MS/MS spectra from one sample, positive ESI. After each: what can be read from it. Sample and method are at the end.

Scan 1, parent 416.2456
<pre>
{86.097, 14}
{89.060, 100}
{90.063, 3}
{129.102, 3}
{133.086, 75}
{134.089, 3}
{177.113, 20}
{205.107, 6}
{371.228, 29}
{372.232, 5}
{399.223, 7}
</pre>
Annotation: Fragments with one fitting formula: 89.060 C4H9O2+, 86.097 C5H12N+. It comes off at 30 s.

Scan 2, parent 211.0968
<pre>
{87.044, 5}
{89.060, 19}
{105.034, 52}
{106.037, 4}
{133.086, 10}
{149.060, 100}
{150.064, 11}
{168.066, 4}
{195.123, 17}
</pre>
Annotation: Likely 2-(2-Hydroxyethoxy)ethyl benzoate, O=C(OCCOCCO)c1ccccc1 (C11H14O4, [M+H]+). It comes off at 31 s.
Annotated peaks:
87.044 C4H7O2+ loss of C7H8O2
89.060 C4H9O2+ loss of C7H6O2
105.034 C7H5O+ benzoyl
149.060 C9H9O2+ loss of C2H6O2
Ranked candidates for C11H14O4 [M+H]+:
2-(2-Hydroxyethoxy)ethyl benzoate, O=C(OCCOCCO)c1ccccc1 (0.73)
something else (0.27)

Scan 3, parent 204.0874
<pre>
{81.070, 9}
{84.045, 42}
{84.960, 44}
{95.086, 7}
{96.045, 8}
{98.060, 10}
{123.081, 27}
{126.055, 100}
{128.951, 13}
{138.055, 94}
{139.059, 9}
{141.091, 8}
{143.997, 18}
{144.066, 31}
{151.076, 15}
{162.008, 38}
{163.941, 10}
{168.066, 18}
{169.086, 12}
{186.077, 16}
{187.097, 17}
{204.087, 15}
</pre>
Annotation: [M+H-H2O]+ of C8H15NO6; a weak lead is N-acetylglucosamine, CC(=O)NC1C(O)OC(CO)C(O)C1O or something close to it. It comes off at 27 s.
Annotated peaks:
81.070 C6H9+ loss of C2H5NO5
84.045 C4H6NO+ loss of C4H8O4
95.086 C7H11+ loss of CH3NO5
96.045 C5H6NO+ loss of C3H8O4
98.060 C5H8NO+ loss of C3H6O4
126.055 C6H8NO2+ loss of C2H6O3
138.055 C7H8NO2+ loss of CH6O3
144.066 C6H10NO3+ loss of C2H4O2
168.066 C8H10NO3+ loss of 2 H2O
186.077 C8H12NO4+ loss of H2O
204.087 C8H14NO5+ precursor
Ranked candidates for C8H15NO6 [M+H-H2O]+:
N-acetylglucosamine, CC(=O)NC1C(O)OC(CO)C(O)C1O (0.16)
N-Acetyl-D-Mannosamine, CC(=O)NC(C=O)C(O)C(O)C(O)CO (0.06)
something else (0.78)

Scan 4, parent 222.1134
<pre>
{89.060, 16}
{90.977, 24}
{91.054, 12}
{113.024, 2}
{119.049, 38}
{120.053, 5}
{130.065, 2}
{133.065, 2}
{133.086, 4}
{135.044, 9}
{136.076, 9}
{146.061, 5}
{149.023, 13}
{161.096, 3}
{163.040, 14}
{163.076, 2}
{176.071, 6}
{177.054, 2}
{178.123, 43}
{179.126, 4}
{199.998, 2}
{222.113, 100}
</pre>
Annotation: Best ion formula, uncertain: C12H16NO3+. It comes off at 29 s.
Annotated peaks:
91.054 C7H7+ loss of C5H9NO3
113.024 C5H5O3+ loss of C7H11N
119.049 C8H7O+ loss of C4H9NO2
130.065 C9H8N+ loss of C3H8O3
133.065 C9H9O+ loss of C3H7NO2
135.044 C8H7O2+ loss of C4H9NO
136.076 C8H10NO+ loss of C4H6O2
146.061 C9H8NO+ loss of C3H8O2
149.023 C8H5O3+ loss of C4H11N
161.096 C11H13O+ loss of CH3NO2
163.040 C9H7O3+ loss of C3H9N
163.076 C10H11O2+ loss of C2H5NO
176.071 C10H10NO2+ loss of C2H6O
177.054 C10H9O3+ loss of C2H7N
178.123 C11H16NO+ loss of CO2
222.113 C12H16NO3+ precursor

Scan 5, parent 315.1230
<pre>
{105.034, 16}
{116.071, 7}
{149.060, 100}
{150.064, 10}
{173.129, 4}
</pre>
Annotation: Likely Diethylene glycol dibenzoate, O=C(OCCOCCOC(=O)c1ccccc1)c1ccccc1 (C18H18O5, [M+H]+). This scan alone may not settle the call. It comes off at 30 s.
Annotated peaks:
105.034 C7H5O+ benzoyl
149.060 C9H9O2+ loss of C9H10O3
Ranked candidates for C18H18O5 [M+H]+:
Diethylene glycol dibenzoate, O=C(OCCOCCOC(=O)c1ccccc1)c1ccccc1 (0.77)
something else (0.23)

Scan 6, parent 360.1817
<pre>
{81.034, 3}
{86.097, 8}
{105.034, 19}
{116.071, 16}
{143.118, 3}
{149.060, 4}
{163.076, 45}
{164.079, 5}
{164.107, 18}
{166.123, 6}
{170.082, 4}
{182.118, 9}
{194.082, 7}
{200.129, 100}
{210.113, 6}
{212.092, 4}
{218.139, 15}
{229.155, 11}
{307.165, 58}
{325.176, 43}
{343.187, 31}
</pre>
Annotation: Best ion formula, uncertain: C20H26NO5+. This scan alone may not settle the call. It comes off at 33 s.
Annotated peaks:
105.034 C7H5O+
149.060 C9H9O2+
163.076 C10H11O2+ loss of C10H15NO3
164.107 C10H14NO+ loss of C10H12O4
166.123 C10H16NO+ loss of C10H10O4
170.082 C8H12NO3+ loss of C12H14O2
182.118 C10H16NO2+ loss of C10H10O3
194.082 C10H12NO3+ loss of C10H14O2
200.129 C10H18NO3+ loss of C10H8O2
210.113 C11H16NO3+ loss of C9H10O2
218.139 C10H20NO4+ loss of C10H6O

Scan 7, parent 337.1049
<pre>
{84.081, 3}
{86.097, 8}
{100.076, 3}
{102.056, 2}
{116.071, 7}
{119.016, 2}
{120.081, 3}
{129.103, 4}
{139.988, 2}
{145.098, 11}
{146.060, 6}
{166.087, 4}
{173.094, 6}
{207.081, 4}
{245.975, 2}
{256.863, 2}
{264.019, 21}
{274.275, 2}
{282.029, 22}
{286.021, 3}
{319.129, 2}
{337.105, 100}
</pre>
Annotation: Fragments with one fitting formula: 120.081 C8H10N+, 116.071 C5H10NO2+, 102.056 C4H8NO2+, 86.097 C5H12N+, 84.081 C5H10N+. It comes off at 35 s.

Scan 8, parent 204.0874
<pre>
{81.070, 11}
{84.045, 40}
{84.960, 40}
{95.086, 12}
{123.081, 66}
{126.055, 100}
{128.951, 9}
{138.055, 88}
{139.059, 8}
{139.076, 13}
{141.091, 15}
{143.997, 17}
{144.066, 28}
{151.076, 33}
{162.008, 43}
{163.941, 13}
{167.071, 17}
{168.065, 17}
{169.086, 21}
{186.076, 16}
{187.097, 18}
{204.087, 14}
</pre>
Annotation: [M+H-H2O]+ of C8H15NO6; a weak lead is N-acetylglucosamine, CC(=O)NC1C(O)OC(CO)C(O)C1O or something close to it. It comes off at 33 s.
Annotated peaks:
81.070 C6H9+ loss of C2H5NO5
84.045 C4H6NO+ loss of C4H8O4
95.086 C7H11+ loss of CH3NO5
126.055 C6H8NO2+ loss of C2H6O3
138.055 C7H8NO2+ loss of CH6O3
144.066 C6H10NO3+ loss of C2H4O2
168.065 C8H10NO3+ loss of 2 H2O
186.076 C8H12NO4+ loss of H2O
204.087 C8H14NO5+ precursor
Ranked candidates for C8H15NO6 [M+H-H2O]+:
N-acetylglucosamine, CC(=O)NC1C(O)OC(CO)C(O)C1O (0.16)
N-Acetyl-D-Mannosamine, CC(=O)NC(C=O)C(O)C(O)C(O)CO (0.06)
something else (0.78)

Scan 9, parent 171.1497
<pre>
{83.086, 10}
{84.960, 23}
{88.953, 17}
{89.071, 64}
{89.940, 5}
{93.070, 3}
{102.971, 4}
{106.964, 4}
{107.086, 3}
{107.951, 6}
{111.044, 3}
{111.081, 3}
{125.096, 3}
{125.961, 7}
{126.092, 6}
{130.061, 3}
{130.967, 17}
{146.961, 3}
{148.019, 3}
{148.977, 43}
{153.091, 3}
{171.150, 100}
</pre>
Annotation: The ion is C9H19N2O+. This scan alone may not settle the call. It comes off at 26 s.

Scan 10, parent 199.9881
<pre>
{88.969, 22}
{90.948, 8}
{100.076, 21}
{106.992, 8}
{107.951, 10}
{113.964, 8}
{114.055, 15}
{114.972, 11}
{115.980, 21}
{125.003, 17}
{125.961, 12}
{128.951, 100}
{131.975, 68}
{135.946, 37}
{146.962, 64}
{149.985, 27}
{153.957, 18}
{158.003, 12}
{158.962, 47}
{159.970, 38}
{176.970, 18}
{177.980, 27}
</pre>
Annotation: Reads as inorganic or metal-containing ion. It comes off at 26 s.

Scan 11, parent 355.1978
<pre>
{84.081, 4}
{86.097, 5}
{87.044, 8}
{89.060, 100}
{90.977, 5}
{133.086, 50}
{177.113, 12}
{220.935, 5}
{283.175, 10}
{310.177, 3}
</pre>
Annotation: Likely formula C15H30O9 ([M+H]+, ion C15H31O9+). This scan alone may not settle the call. It comes off at 31 s.
Annotated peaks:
87.044 C4H7O2+
89.060 C4H9O2+
133.086 C6H13O3+
177.113 C8H17O4+ loss of C7H14O5
283.175 C12H27O7+ loss of C3H4O2
Ranked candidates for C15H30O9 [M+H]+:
O=COCCOCCOCCOCCOCCOCCOCCO (in silico) (0.16)
something else (0.84)

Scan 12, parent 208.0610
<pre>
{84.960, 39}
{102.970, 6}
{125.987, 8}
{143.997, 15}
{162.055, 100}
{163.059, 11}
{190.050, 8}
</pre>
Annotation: Likely formula C10H9NO4 ([M+H]+, ion C10H10NO4+). It comes off at 32 s.
Annotated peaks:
162.055 C9H8NO2+ loss of CH2O2
190.050 C10H8NO3+ loss of H2O

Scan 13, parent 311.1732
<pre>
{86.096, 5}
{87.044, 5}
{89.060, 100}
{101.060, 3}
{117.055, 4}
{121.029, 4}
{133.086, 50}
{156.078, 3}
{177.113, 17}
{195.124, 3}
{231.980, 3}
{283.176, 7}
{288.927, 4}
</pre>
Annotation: Fragments with one fitting formula: 89.060 C4H9O2+, 87.044 C4H7O2+. It comes off at 31 s.

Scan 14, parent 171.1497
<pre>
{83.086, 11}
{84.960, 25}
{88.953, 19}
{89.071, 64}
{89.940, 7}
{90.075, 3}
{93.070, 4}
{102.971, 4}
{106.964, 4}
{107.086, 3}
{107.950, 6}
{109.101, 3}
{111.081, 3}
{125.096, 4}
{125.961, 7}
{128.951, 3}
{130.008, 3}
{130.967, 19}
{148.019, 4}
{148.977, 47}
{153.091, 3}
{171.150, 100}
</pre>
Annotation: Likely formula C9H18N2O ([M+H]+, ion C9H19N2O+). It comes off at 32 s.

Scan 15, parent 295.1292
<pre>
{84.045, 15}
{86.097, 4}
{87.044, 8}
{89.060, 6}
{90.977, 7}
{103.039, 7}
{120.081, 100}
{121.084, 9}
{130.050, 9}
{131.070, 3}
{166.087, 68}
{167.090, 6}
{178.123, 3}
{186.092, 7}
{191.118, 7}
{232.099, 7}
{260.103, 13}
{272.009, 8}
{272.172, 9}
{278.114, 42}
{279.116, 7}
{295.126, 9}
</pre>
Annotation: [M+H]+ of C14H18N2O5; a weak lead is Glutamylphenylalanine, NC(CCC(=O)NC(Cc1ccccc1)C(=O)O)C(=O)O or something close to it. It comes off at 30 s.
Annotated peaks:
84.045 C4H6NO+
87.044 C4H7O2+
89.060 C4H9O2+
103.039 C4H7O3+ loss of C10H12N2O2
120.081 C8H10N+ loss of C6H9NO5
130.050 C5H8NO3+ loss of C9H11NO2
166.087 C9H12NO2+ loss of C5H7NO3
186.092 C12H12NO+ loss of C2H7NO4
191.118 C11H15N2O+ loss of C3H4O4
232.099 C13H14NO3+ loss of CH5NO2
295.126 C14H19N2O5+ precursor

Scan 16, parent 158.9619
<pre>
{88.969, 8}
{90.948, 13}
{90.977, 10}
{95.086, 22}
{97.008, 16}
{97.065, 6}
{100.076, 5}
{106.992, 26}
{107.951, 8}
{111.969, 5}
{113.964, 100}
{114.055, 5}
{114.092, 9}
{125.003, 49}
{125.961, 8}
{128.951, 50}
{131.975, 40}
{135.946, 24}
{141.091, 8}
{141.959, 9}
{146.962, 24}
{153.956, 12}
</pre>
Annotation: Reads as inorganic or metal-containing ion. It comes off at 27 s.

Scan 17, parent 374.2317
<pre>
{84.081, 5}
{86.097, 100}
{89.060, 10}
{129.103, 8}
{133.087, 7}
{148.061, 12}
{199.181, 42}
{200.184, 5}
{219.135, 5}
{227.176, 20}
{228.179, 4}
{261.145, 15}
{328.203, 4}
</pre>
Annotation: [M+H]+ of C17H31N3O6; a weak lead is Ile-Ile-Glu, CCC(C)C(N)C(=O)NC(C(=O)NC(CCC(=O)O)C(=O)O)C(C)CC or something close to it. It comes off at 26 s.
Annotated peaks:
84.081 C5H10N+
86.097 C5H12N+
89.060 C4H9O2+
129.103 C6H13N2O+
133.087 C6H13O3+
148.061 C5H10NO4+
199.181 C11H23N2O+ loss of C6H9NO5
219.135 C9H19N2O4+ loss of C8H13NO2
227.176 C12H23N2O2+ loss of C5H9NO4
261.145 C11H21N2O5+ loss of C6H11NO
Ranked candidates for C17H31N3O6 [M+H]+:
Ile-Ile-Glu, CCC(C)C(N)C(=O)NC(C(=O)NC(CCC(=O)O)C(=O)O)C(C)CC (0.16)
Leu-Leu-Glu, CC(C)CC(N)C(=O)NC(CC(C)C)C(=O)NC(CCC(=O)O)C(=O)O (0.10)
Ile-Leu-Glu, CCC(C)C(N)C(=O)NC(CC(C)C)C(=O)NC(CCC(=O)O)C(=O)O (0.07)
Leu-Ile-Glu, CCC(C)C(NC(=O)C(N)CC(C)C)C(=O)NC(CCC(=O)O)C(=O)O (0.05)
something else (0.62)

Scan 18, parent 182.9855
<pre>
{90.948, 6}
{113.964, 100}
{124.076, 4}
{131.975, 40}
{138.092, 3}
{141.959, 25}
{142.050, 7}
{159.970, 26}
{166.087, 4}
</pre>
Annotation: Reads as inorganic or metal-containing ion. It comes off at 34 s.

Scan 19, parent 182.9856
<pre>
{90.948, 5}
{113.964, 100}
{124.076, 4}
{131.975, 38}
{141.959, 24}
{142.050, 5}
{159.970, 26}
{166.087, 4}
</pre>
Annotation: Reads as inorganic or metal-containing ion. It comes off at 29 s.

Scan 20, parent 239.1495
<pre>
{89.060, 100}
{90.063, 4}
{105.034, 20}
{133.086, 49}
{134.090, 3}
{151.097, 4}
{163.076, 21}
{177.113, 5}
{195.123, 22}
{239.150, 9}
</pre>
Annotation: Tentatively pentaethylene glycol, OCCOCCOCCOCCOCCO (C10H22O6, [M+H]+). Likely class: Organooxygen compounds. It comes off at 27 s.
Annotated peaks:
89.060 C4H9O2+ loss of C6H14O4
105.034 C7H5O+ loss of C3H18O5
133.086 C6H13O3+ loss of C4H10O3
151.097 C6H15O4+ loss of C4H8O2
177.113 C8H17O4+ loss of C2H6O2
195.123 C8H19O5+ loss of C2H4O
239.150 C10H23O6+ precursor
Ranked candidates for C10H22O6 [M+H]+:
pentaethylene glycol, OCCOCCOCCOCCOCCO (0.57)
something else (0.43)

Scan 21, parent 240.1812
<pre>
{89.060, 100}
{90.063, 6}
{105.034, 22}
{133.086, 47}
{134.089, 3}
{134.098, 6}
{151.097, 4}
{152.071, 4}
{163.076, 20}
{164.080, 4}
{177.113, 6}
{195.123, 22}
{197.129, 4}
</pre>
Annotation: Best ion formula, uncertain: C10H26NO5+. It comes off at 31 s.
Annotated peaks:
89.060 C4H9O2+ loss of C6H17NO3
151.097 C6H15O4+ loss of C4H11NO
177.113 C8H17O4+ loss of C2H9NO
195.123 C8H19O5+ loss of C2H7N
Ranked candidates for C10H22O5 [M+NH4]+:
3,6,9,12-Tetraoxatetradecan-1-ol, CCOCCOCCOCCOCCO (0.26)
Tetraglyme, COCCOCCOCCOCCOC (0.05)
something else (0.69)

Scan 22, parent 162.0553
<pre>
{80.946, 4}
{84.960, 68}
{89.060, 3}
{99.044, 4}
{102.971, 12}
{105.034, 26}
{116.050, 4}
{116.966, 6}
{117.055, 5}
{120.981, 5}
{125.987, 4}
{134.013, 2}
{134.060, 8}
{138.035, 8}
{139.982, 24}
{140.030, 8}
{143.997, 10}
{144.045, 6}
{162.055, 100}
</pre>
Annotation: Best ion formula, uncertain: C9H8NO2+. It comes off at 34 s.

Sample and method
Mass spectrometer: Q Exactive
Method: C18 UHPLC, Q Exactive, positive mode
Run type: blank
Title: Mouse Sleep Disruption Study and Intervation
Keywords: Sleep Disruption
MassIVE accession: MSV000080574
